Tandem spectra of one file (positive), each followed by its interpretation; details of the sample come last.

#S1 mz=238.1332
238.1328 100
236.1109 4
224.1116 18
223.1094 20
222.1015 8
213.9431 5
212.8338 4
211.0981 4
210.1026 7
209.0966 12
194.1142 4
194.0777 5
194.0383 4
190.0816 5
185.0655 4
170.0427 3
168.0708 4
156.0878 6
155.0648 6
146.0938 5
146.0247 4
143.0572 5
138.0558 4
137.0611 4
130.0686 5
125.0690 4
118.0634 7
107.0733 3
C15H16N3+; most likely C15H15N3 as [M+H]+. No structure assigned. Observed at 461 s.

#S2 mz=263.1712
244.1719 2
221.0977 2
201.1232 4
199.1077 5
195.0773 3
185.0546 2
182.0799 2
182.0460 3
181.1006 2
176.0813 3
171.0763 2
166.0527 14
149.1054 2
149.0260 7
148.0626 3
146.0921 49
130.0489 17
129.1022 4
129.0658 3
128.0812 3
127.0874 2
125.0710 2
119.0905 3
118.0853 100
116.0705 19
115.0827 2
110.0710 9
Tentative composition C10H23N4O4+. Estimated probability 0.56. Observed at 67 s.
Peak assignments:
- 110.0710: C5H8N3+ (C5H15NO4 lost)
- 116.0705: C5H10NO2+ (C5H13N3O2 lost)
- 118.0853: C5H12NO2+ (C5H11N3O2 lost)
- 129.1022: C6H13N2O+ (C4H10N2O3 lost)
- 130.0489: C5H8NO3+ (C5H15N3O lost)
- 146.0921: C5H12N3O2+ (C5H11NO2 lost)
- 199.1077: C9H15N2O3+ (CH8N2O lost)

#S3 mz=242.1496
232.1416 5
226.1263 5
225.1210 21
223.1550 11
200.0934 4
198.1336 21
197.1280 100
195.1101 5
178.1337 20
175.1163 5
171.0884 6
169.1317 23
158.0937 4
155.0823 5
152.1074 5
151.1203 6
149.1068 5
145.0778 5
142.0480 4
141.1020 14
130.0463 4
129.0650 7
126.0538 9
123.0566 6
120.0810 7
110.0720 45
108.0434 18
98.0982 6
C11H20N3O3+; most likely C11H19N3O3 as [M+H]+. No structure assigned. Class: Carboxylic acids and derivatives. Estimated probability 0.75. Observed at 247 s.
Peak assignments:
- 108.0434: C6H6NO+ (C5H14N2O2 lost)
- 120.0810: C8H10N+ (C3H10N2O3 lost)
- 126.0538: C6H8NO2+ (C5H12N2O lost)
- 129.0650: C5H9N2O2+ (C6H11NO lost)
- 141.1020: C7H13N2O+ (C4H7NO2 lost)
- 149.1068: C9H13N2+ (C2H7NO3 lost)
- 178.1337: C10H16N3+ (CH2O2 + H2O lost)
- 197.1280: C10H17N2O2+ (CH3NO lost)

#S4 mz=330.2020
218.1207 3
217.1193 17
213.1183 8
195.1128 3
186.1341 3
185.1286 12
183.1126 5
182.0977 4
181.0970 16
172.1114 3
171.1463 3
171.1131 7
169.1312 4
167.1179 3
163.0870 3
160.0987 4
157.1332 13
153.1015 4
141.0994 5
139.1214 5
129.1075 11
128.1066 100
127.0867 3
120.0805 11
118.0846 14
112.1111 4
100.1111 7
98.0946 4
C15H28N3O5+; most likely C15H27N3O5 as [M+H]+. No structure assigned. Estimated probability 0.88. Observed at 294 s.
Peak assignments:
- 100.1111: C6H14N+
- 120.0805: C8H10N+
- 128.1066: C7H14NO+
- 139.1214: C8H15N2+ (C7H13NO5 lost)
- 153.1015: C8H13N2O+ (C7H15NO4 lost)
- 157.1332: C8H17N2O+ (C7H11NO4 lost)
- 181.0970: C9H13N2O2+ (C6H15NO3 lost)
- 183.1126: C9H15N2O2+ (C6H13NO3 lost)
- 185.1286: C9H17N2O2+ (C6H11NO3 lost)
- 217.1193: C12H15N3O+•

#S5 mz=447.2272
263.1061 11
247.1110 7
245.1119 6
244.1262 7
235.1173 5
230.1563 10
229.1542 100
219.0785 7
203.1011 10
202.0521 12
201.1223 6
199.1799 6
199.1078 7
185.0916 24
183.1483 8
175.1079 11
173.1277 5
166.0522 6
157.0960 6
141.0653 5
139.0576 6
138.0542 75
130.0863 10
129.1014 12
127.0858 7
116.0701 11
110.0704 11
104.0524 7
Fragments with one fitting formula: 173.1277 C8H17N2O2+, 138.0542 C7H8NO2+, 130.0863 C6H12NO2+, 129.1014 C6H13N2O+, 127.0858 C6H11N2O+, 116.0701 C5H10NO2+, 110.0704 C5H8N3+. Observed at 224 s.

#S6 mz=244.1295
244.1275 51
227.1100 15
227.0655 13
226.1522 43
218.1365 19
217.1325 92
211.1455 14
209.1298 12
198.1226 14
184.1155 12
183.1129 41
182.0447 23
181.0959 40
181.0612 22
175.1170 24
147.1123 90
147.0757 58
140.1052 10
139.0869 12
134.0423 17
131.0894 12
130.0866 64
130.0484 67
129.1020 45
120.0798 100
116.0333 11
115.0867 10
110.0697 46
Losses from the precursor: CH2O2 to 198.1226, C5H7NO3 to 115.0867. Fragments with one fitting formula: 147.1123 C6H15N2O2+, 147.0757 C5H11N2O3+, 129.1020 C6H13N2O+, 120.0798 C8H10N+, 116.0333 C4H6NO3+, 115.0867 C5H11N2O+. Possible markers: 120.0798 (phenylalanine immonium). Observed at 211 s.

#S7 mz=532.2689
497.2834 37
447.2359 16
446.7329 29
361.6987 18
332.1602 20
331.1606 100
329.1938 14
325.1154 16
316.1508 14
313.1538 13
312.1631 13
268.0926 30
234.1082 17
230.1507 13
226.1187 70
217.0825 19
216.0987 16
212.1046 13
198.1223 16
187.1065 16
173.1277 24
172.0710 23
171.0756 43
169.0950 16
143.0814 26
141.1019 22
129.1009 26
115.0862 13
Fragments with one fitting formula: 173.1277 C8H17N2O2+, 172.0710 C6H10N3O3+, 171.0756 C7H11N2O3+, 141.1019 C7H13N2O+, 115.0862 C5H11N2O+. Observed at 204 s.

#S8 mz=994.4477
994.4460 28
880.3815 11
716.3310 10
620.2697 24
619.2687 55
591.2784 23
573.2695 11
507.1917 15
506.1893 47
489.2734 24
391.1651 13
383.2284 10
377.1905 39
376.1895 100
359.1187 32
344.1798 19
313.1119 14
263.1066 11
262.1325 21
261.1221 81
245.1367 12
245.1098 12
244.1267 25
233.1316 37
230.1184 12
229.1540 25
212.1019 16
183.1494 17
Tentative composition C47H64N9O15+. Estimated probability 0.61. Observed at 405 s.
Peak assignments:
- 183.1494: C10H19N2O+
- 212.1019: C9H14N3O3+
- 229.1540: C11H21N2O3+
- 233.1316: C18H17+
- 244.1267: C8H16N6O3+•
- 245.1367: C12H21O5+
- 261.1221: C14H17N2O3+
- 262.1325: C17H16N3+
- 263.1066: C18H15O2+
- 994.4460: C47H64N9O15+ precursor

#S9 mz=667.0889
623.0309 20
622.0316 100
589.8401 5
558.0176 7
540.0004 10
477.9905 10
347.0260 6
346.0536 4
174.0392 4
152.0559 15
No confident match or formula. Observed at 36 s.

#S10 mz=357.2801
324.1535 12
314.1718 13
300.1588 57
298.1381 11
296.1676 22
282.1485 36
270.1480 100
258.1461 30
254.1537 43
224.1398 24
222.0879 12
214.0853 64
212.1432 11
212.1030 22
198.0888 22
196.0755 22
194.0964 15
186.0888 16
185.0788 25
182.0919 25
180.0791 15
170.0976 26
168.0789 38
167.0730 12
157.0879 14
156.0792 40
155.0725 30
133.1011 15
Fragments with one fitting formula: 133.1011 C10H13+. Observed at 443 s.

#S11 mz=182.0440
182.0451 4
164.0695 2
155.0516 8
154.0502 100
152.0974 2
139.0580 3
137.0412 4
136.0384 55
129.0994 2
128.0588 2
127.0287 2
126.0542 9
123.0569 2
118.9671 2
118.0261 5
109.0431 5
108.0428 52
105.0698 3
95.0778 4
Tentative composition C8H8NO4+. The call may need more than this one scan. Observed at 405 s.

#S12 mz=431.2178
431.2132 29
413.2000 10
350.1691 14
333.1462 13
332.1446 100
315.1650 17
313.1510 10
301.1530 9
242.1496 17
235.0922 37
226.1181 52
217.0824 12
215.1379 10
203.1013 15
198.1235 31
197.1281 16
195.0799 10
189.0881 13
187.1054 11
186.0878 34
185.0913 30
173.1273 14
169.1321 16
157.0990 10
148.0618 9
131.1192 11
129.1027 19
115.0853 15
No annotation. Observed at 116 s.

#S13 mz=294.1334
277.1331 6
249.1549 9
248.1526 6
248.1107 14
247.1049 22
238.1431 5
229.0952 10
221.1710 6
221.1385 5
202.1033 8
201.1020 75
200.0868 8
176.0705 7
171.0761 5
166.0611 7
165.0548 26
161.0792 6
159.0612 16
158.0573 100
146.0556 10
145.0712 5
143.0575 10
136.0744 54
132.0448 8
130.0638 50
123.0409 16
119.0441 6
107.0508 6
Tentative composition C15H20NO5+. A better scan would help confirm this. Estimated probability 0.89. Observed at 443 s.
Peak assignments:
- 130.0638: C9H8N+ (C6H12O5 lost)
- 132.0448: C8H6NO+ (C7H14O4 lost)
- 136.0744: C8H10NO+ (C7H10O4 lost)
- 161.0792: C7H13O4+ (C8H7NO lost)
- 165.0548: C9H9O3+ (C6H11NO2 lost)
- 176.0705: C10H10NO2+ (C5H10O3 lost)
- 238.1431: C13H20NO3+ (C2O2 lost)

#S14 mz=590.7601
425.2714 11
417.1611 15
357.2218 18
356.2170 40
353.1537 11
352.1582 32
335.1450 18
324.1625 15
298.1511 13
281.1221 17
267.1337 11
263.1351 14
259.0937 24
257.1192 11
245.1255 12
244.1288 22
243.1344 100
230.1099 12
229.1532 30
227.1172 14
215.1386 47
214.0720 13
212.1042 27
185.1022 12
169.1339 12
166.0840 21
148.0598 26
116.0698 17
Fragments with one fitting formula: 148.0598 C5H10NO4+, 116.0698 C5H10NO2+. Observed at 424 s.

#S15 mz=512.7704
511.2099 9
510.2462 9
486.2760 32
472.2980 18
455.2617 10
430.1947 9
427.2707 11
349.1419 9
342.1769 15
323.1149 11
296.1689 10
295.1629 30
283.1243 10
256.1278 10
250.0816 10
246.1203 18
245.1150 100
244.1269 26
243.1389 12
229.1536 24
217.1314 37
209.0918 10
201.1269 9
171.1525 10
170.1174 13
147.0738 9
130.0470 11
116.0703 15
Fragments with one fitting formula: 170.1174 C9H16NO2+, 116.0703 C5H10NO2+. Observed at 470 s.

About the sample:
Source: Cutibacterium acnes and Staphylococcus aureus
Acquired on: maXis
Sample metadata: extract: methanol-water (4:1); medium: BHI broth, anaerobic; strain: KPA171202 and JE2; time: day 8; treatment: coculture; material: culture supernatant
Study: C.acnes and S.aureus BHI coculture
